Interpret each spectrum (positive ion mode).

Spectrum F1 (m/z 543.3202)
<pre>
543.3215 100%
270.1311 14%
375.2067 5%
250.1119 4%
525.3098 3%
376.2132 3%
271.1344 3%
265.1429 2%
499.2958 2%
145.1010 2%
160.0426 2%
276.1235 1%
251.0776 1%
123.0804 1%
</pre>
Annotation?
Losses from the precursor: H2O to 525.3098. Low-mass fragments fit 145.1010 C11H13+. RT = 253 s

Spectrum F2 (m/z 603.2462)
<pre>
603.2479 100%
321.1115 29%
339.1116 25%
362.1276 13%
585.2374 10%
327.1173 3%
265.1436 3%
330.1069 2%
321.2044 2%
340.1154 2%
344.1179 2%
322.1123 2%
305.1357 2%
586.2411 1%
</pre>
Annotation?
Losses from the precursor: H2O to 585.2374. Candidate ion formulas, none certain: C35H36N2NaO6+ (score 0.28, explains 97%). RT = 253 s

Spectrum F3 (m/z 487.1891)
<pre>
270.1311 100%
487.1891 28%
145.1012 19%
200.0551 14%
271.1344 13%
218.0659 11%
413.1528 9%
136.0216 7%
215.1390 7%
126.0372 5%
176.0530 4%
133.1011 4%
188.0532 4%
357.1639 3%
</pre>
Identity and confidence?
Low-mass fragments fit 145.1012 C11H13+. Candidate ion formulas, none certain: C25H31N2O6S+ (score 0.20, explains 100%). RT = 246 s

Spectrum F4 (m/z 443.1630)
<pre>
270.1311 100% <C17H20NS+>
145.1012 21% <C11H13+>
130.0499 12% <C5H8NO3+>
399.1736 11% <C22H27N2O3S+ loss of CO2>
271.1344 10%
136.0215 9% <C7H6NS+>
126.0372 7% <C6H8NS+>
174.0397 6% <C6H8NO5+>
188.0529 5% <C11H10NS+>
162.0372 5% <C9H8NS+>
176.0529 4% <C10H10NS+>
133.1012 3%
200.0527 3%
443.1612 2% <C23H27N2O5S+ (precursor)>
</pre>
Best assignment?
Best ion formula, uncertain: C23H27N2O5S+. RT = 244 s

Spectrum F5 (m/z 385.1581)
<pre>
270.1310 100% <C17H20NS+>
385.1580 49% <C21H25N2O3S+ (precursor)>
145.1011 40% <C11H13+>
126.0371 11% <C6H8NS+>
271.1343 10%
188.0528 7% <C11H10NS+>
176.0528 6% <C10H10NS+>
162.0371 5% <C9H8NS+>
136.0215 5% <C7H6NS+>
116.0342 4%
200.0527 3%
121.1011 2%
150.0372 2%
133.1011 2%
</pre>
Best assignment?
Best ion formula, uncertain: C21H25N2O3S+. RT = 246 s

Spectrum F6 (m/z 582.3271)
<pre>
265.1433 100% <C15H21O4+>
283.1538 61% <C15H23O5+>
247.1328 13% <C15H19O3+>
266.1466 11%
284.1572 6%
300.1804 3%
219.1379 3%
</pre>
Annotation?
Best ion formula, uncertain: C30H48NO10+. RT = 253 s

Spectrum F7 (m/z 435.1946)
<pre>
306.1523 100% <C17H24NO2S+>
288.1417 44% <C17H22NOS+>
348.0756 36%
371.0916 22%
304.1365 21% <C17H22NO2S+>
435.1945 16% <C22H31N2O5S+ (precursor)>
375.1736 14% <C20H27N2O3S+ loss of C2H4O2>
393.1841 14% <C20H29N2O4S+ loss of C2H2O>
417.1844 14% <C22H29N2O4S+ loss of H2O>
274.1801 13% <C17H24NO2+>
307.1560 11%
366.0857 10%
254.1539 9% <C17H20NO+>
286.1259 8% <C17H20NOS+>
</pre>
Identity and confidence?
Best ion formula, uncertain: C22H31N2O5S+. RT = 246 s

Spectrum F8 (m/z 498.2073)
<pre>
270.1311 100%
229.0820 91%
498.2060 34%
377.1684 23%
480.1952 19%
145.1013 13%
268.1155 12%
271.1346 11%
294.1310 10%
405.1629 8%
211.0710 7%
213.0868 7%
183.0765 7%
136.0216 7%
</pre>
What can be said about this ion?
Losses from the precursor: H2O to 480.1952. Low-mass fragments fit 145.1013 C11H13+. RT = 250 s

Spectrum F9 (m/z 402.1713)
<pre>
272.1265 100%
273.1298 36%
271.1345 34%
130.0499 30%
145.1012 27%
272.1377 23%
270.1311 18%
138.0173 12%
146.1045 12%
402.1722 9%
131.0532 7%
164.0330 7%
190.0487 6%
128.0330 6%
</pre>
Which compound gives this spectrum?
Low-mass fragments fit 145.1012 C11H13+, 130.0499 C5H8NO3+. RT = 251 s

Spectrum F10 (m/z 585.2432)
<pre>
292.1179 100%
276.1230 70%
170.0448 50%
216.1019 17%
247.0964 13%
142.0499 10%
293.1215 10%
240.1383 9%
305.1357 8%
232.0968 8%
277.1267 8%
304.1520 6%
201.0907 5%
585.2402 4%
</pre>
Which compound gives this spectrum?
Low-mass fragments fit 142.0499 C6H8NO3+. Candidate ion formulas, none certain: C30H37N2O10+ (score 0.08, explains 98%). RT = 250 s

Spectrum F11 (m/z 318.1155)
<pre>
145.1012 100% <C11H13+>
318.1158 60% <C17H20NO3S+ (precursor)>
224.0376 35% <C10H10NO3S+ loss of C7H10>
186.0219 24% <C7H8NO3S+>
174.0220 16% <C6H8NO3S+>
160.0063 10% <C5H6NO3S+>
133.1012 10% <C10H13+>
290.0844 8% <C15H16NO3S+ loss of C2H4>
119.0855 8% <C9H11+>
105.0699 7% <C8H9+>
146.1044 7%
117.0698 5% <C9H9+>
262.0532 5% <C13H12NO3S+ loss of C4H8>
276.1230 5%
</pre>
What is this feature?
Best ion formula, uncertain: C17H20NO3S+. RT = 248 s

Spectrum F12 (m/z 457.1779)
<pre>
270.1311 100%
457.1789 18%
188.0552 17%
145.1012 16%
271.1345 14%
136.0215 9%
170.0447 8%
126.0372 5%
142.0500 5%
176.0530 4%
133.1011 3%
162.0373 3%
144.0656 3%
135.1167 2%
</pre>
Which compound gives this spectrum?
Low-mass fragments fit 145.1012 C11H13+. Candidate ion formulas, none certain: C24H29N2O5S+ (score 0.16, explains 100%). RT = 248 s

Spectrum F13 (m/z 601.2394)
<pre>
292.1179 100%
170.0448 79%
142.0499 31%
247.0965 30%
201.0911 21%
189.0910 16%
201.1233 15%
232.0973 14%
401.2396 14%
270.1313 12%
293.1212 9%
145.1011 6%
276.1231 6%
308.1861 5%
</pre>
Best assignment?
Low-mass fragments fit 145.1011 C11H13+, 142.0499 C6H8NO3+. Candidate ion formulas, none certain: C30H37N2O11+ (score 0.12, explains 100%). RT = 247 s

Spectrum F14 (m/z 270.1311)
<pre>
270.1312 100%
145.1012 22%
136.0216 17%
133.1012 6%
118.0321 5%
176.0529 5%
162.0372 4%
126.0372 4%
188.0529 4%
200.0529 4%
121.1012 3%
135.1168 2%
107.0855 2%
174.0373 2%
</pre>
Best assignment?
Candidate ion formulas, none certain: C17H20NS+ (score 0.80, explains 94%). If right, neutral C17H19NS, [M+H]+. Assuming C17H20NS+: main product ions: 200.0529 C12H10NS+, 188.0529 C11H10NS+, 176.0529 C10H10NS+, 174.0373 C10H8NS+, 162.0372 C9H8NS+, 145.1012 C11H13+, 136.0216 C7H6NS+, 135.1168 C10H15+, 133.1012 C10H13+, 126.0372 C6H8NS+, 121.1012 C9H13+, 107.0855 C8H11+. RT = 249 s

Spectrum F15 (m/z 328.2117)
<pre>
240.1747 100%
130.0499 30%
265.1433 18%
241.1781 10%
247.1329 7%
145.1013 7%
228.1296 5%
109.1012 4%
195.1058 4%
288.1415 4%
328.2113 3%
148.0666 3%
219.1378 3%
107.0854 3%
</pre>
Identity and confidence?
Best ion formula, uncertain: C17H30NO5+. RT = 252 s

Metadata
Sample origin: Streptomyces sp.
MS platform: Q Exactive
This injection: material: culture extract; medium: ISP-2 agar; extract: methanol; time: 14 days; method: C18 reversed phase, positive mode DDA, Q Exactive
Project: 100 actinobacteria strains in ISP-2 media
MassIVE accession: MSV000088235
